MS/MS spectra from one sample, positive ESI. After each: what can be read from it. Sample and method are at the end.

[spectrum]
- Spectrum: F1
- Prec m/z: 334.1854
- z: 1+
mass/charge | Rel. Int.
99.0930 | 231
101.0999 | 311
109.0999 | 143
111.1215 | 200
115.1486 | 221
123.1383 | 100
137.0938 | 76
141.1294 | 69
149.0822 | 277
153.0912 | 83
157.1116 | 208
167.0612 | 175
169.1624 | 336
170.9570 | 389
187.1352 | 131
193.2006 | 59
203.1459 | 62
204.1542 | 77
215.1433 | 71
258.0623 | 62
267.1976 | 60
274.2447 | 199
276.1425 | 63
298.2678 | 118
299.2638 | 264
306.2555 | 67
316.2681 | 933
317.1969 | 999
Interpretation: The ion is C15H28NO7+. This scan alone may not settle the call. Some main peaks are unassigned, so the spectrum may be mixed. Elutes at 219 s.

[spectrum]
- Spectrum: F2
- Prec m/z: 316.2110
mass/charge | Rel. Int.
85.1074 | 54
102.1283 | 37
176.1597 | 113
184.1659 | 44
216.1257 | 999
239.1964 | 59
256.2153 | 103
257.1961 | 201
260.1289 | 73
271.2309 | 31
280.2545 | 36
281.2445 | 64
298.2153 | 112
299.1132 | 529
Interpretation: Best ion formula, uncertain: C16H30NO5+. This scan alone may not settle the call. Some main peaks are unassigned, so the spectrum may be mixed. Elutes at 190 s.

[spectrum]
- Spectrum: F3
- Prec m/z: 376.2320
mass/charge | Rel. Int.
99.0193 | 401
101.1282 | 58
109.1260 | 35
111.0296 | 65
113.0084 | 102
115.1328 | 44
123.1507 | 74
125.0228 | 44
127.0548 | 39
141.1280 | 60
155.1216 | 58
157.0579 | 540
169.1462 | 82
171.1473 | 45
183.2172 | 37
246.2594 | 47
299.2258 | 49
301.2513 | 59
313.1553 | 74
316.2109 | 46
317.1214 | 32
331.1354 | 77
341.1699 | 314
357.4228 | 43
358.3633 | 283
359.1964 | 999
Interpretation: Best ion formula, uncertain: C18H34NO7+. This scan alone may not settle the call. Elutes at 214 s.

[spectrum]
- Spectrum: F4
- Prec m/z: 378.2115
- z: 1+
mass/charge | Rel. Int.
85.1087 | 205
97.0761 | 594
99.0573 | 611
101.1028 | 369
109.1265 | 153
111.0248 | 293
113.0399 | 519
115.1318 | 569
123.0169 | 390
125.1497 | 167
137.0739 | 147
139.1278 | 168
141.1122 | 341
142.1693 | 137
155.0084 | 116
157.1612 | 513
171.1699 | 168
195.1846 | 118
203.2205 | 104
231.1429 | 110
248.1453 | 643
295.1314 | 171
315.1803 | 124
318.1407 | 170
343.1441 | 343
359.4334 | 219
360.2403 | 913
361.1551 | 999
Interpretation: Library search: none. Formula: undetermined. By mass alone: 97.0761 C5H9N2+. Elutes at 230 s.

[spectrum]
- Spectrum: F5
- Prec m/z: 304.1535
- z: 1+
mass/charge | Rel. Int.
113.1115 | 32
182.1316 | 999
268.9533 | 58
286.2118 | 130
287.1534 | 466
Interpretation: The ion is C17H22NO4+. This scan alone may not settle the call. Elutes at 199 s.

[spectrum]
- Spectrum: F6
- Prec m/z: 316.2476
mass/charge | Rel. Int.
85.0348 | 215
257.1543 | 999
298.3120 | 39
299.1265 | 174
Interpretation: The ion is C17H34NO4+. This scan alone may not settle the call. Some main peaks are unassigned, so the spectrum may be mixed. Elutes at 207 s.

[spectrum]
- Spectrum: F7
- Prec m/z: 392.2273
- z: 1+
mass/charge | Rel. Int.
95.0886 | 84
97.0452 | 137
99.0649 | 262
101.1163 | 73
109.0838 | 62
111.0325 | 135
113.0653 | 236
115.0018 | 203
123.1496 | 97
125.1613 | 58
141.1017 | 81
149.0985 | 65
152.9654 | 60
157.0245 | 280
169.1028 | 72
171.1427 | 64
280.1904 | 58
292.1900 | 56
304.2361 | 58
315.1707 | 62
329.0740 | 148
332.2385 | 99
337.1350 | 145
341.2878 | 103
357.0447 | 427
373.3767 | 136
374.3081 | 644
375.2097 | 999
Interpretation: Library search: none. Formula: undetermined. By mass alone: 141.1017 C7H13N2O+, 115.0018 C4H3O4+. Elutes at 177 s.

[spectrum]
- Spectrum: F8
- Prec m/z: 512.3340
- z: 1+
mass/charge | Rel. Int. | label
104.1067 | 383 | C5H14NO+
184.0731 | 999 | C5H15NO4P+
494.3237 | 117 | C24H49NO7P+ loss of H2O
512.3336 | 354 | precursor
Interpretation: A weak lead: LPC 16:0;O, C24H50NO8P, [M+H]+. Confidence 0.99. Elutes at 220 s.

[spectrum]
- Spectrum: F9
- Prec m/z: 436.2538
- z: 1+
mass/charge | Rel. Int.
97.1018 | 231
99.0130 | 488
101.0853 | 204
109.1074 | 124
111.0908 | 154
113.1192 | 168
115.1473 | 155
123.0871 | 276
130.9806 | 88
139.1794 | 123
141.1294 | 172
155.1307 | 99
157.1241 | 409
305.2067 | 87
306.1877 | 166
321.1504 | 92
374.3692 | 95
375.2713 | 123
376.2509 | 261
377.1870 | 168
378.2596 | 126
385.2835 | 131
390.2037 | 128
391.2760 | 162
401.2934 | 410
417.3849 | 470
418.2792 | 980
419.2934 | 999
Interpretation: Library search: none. Formula: undetermined. By mass alone: 115.1473 C8H19+, 111.0908 C6H11N2+. Elutes at 212 s.

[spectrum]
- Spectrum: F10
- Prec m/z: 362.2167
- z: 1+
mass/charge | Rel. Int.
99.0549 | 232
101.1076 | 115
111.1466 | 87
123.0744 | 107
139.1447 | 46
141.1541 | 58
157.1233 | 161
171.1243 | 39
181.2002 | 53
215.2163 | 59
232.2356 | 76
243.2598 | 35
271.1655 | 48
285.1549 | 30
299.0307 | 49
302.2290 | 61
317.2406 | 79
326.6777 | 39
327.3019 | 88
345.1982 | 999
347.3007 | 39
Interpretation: The ion is C17H32NO7+. This scan alone may not settle the call. Some main peaks are unassigned, so the spectrum may be mixed. Elutes at 231 s.

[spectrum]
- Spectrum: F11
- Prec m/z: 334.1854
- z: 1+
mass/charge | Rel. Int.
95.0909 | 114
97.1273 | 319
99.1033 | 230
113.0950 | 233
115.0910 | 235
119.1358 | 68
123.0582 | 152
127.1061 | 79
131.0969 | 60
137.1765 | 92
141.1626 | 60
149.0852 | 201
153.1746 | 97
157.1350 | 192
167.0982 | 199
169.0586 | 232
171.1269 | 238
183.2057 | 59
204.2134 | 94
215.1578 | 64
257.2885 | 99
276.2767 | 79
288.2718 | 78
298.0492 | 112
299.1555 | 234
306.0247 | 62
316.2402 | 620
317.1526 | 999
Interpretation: The ion is C15H28NO7+. This scan alone may not settle the call. Some main peaks are unassigned, so the spectrum may be mixed. Elutes at 198 s.

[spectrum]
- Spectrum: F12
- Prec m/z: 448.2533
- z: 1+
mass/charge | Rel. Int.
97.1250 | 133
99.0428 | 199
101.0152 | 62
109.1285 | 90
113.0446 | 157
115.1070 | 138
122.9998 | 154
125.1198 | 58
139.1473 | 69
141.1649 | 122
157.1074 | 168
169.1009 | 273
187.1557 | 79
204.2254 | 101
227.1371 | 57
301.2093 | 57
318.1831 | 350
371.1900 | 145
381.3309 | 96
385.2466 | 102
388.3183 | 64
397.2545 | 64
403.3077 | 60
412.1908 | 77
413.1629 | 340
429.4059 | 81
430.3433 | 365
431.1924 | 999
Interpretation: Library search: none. Formula: undetermined. By mass alone: 169.1009 C13H13+, 157.1074 C6H13N4O+, 139.1473 C10H19+. Elutes at 184 s.

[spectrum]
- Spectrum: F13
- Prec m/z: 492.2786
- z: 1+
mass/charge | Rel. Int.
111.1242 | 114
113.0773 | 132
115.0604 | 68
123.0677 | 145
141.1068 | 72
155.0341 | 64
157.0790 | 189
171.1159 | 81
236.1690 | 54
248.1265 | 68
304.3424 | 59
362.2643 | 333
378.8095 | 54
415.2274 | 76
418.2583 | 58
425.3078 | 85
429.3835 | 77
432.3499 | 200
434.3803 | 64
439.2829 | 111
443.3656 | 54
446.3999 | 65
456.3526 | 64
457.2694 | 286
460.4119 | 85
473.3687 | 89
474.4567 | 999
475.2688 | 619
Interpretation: The ion is C23H42NO10+. This scan alone may not settle the call. Elutes at 184 s.

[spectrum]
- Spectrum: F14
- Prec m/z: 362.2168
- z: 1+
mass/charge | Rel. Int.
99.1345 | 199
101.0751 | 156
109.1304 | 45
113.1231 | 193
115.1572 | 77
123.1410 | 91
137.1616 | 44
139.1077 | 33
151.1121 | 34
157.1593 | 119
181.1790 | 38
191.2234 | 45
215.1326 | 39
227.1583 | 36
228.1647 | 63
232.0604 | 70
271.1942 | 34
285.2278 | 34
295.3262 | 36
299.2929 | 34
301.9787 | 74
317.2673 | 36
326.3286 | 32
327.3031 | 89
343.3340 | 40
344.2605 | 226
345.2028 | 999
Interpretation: The ion is C17H32NO7+. This scan alone may not settle the call. Some main peaks are unassigned, so the spectrum may be mixed. Elutes at 182 s.

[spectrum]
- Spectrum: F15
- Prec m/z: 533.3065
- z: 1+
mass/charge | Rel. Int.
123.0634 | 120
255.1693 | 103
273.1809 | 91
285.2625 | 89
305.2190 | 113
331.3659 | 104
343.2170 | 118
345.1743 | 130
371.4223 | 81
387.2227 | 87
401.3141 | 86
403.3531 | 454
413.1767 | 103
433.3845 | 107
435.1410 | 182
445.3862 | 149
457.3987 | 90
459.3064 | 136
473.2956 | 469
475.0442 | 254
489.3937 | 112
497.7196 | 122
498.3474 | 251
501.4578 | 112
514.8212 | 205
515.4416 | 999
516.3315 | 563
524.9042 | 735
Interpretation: Best ion formula, uncertain: C28H46NaO8+. This scan alone may not settle the call. Some main peaks are unassigned, so the spectrum may be mixed. Elutes at 196 s.

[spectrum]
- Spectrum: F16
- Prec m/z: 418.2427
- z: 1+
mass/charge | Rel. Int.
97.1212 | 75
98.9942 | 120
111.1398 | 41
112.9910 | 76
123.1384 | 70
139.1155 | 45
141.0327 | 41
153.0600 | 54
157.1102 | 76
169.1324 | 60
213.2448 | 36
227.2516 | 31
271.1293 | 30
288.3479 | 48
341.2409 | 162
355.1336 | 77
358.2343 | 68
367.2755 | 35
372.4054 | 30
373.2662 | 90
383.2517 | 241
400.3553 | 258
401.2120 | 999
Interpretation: Best ion formula, uncertain: C20H36NO8+. This scan alone may not settle the call. Elutes at 187 s.

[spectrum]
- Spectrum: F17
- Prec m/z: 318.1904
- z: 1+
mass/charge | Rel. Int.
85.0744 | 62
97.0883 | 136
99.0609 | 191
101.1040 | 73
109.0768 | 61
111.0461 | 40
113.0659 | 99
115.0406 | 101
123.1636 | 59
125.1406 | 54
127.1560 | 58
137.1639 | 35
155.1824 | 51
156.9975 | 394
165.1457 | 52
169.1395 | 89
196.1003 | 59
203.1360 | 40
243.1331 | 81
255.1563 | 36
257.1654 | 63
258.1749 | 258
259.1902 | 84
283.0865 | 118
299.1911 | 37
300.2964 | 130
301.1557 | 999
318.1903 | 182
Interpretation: The ion is C15H28NO6+. This scan alone may not settle the call. Some main peaks are unassigned, so the spectrum may be mixed. Elutes at 206 s.

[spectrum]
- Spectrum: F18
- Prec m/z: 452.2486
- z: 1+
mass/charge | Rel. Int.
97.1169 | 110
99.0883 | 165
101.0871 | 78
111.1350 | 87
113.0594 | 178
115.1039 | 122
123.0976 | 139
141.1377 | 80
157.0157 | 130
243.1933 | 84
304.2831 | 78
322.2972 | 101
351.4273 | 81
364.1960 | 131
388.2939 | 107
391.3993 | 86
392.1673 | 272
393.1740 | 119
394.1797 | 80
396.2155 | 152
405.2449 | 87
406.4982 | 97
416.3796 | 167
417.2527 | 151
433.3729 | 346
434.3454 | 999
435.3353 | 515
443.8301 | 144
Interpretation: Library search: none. Formula: undetermined. By mass alone: 141.1377 C8H17N2+, 113.0594 C6H9O2+. Elutes at 223 s.

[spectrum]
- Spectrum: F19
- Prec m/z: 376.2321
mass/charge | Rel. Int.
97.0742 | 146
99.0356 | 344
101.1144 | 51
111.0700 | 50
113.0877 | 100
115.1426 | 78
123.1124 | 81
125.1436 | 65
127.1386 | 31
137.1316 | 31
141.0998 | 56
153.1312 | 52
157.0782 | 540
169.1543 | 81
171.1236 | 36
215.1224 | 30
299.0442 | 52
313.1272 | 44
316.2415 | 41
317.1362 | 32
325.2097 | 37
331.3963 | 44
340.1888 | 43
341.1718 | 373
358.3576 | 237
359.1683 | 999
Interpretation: Best ion formula, uncertain: C18H34NO7+. Another ion of the same compound would help confirm this. Some main peaks are unassigned, so the spectrum may be mixed. Elutes at 179 s.

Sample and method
Instrument: LTQ Velos ETD
Sample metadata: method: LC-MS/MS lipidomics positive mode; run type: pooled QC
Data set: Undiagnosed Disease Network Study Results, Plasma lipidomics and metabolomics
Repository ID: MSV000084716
